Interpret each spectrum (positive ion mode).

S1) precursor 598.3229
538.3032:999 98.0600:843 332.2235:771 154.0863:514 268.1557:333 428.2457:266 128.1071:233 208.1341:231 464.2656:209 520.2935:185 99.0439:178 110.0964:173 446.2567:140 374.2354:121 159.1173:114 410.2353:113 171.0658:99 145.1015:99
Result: Composition C30H48NO11+; not identified further. Elutes at 6.2 min.

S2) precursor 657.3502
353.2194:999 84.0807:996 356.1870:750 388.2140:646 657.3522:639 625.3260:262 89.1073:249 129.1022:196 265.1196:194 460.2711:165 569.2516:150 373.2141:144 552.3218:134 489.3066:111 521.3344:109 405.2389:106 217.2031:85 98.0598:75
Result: By mass alone: 129.1022 C6H13N2O+, 98.0598 C5H8NO+, 89.1073 C4H13N2+, 84.0807 C5H10N+. Often a marker: 84.0807 (lysine or pipecolate immonium); isomers are possible. Elutes at 6.4 min.

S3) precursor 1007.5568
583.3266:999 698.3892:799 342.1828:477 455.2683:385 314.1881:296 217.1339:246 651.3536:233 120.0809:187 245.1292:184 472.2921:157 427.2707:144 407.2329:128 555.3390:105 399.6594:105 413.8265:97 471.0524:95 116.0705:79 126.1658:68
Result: By mass alone: 120.0809 C8H10N+, 116.0705 C5H10NO2+. Often a marker: 120.0809 (phenylalanine immonium); isomers are possible. Elutes at 6.3 min.

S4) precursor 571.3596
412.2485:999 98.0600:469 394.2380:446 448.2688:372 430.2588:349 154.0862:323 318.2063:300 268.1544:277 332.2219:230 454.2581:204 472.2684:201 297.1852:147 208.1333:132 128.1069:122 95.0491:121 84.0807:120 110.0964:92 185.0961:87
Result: By mass alone: 154.0862 C8H12NO2+, 128.1069 C7H14NO+, 110.0964 C7H12N+, 98.0600 C5H8NO+, 95.0491 C6H7O+, 84.0807 C5H10N+. Elutes at 6.7 min.

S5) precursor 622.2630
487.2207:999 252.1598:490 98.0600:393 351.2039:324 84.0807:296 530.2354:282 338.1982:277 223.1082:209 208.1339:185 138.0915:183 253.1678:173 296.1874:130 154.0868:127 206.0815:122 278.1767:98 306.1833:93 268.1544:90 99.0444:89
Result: By mass alone: 154.0868 C8H12NO2+, 138.0915 C8H12NO+, 99.0444 C5H7O2+, 98.0600 C5H8NO+, 84.0807 C5H10N+. Often a marker: 84.0807 (lysine or pipecolate immonium); isomers are possible. Elutes at 6.2 min.

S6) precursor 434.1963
76.0214:999[C2H6NS+] 202.1264:355[C10H20NOS+] 287.1438:277 230.1216:179[C11H20NO2S+] 162.0222:168[C5H8NO3S+] 179.0488:156 130.0499:127[C5H8NO3+] 116.0164:87[C4H6NOS+] 233.0594:72 142.0324:59[C6H8NOS+] 98.0600:52[C5H8NO+] 144.0116:50[C5H6NO2S+] 374.2341:44 215.0498:42 84.0443:39 154.0864:37 127.1120:34 170.0275:34
Result: Likely formula C18H31N3O7S ([M+H]+, ion C18H32N3O7S+). Class: Carboxylic acids and derivatives. (p = 0.84). Elutes at 6.4 min.
Candidates for C18H31N3O7S [M+H]+, with the chance of each: CCCCCCCC(=O)NC(CCC(=O)NC(CS)C(=O)NCC(=O)O)C(=O)O (38%) | other (62%)

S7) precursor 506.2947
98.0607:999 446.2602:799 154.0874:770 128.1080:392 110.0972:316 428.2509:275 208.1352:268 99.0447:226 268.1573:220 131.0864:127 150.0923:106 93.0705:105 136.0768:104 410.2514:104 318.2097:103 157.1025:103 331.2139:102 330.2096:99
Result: Ion formula probably C27H41N2O7+. The selected precursor is its M+1 isotope peak. (p = 0.82). Elutes at 6.6 min.

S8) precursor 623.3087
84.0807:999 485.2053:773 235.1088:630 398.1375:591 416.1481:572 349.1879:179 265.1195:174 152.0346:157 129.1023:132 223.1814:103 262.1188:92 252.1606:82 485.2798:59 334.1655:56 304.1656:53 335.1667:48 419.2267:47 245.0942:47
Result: By mass alone: 129.1023 C6H13N2O+, 84.0807 C5H10N+. Often a marker: 84.0807 (lysine or pipecolate immonium); isomers are possible. Elutes at 6.3 min.

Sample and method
Organism or sample type: Burkholderia
Mass spectrometer: Orbitrap ID-X
Medium: M9
Method: Orbitrap ID-X LC-MS/MS
Extract: butanol
Data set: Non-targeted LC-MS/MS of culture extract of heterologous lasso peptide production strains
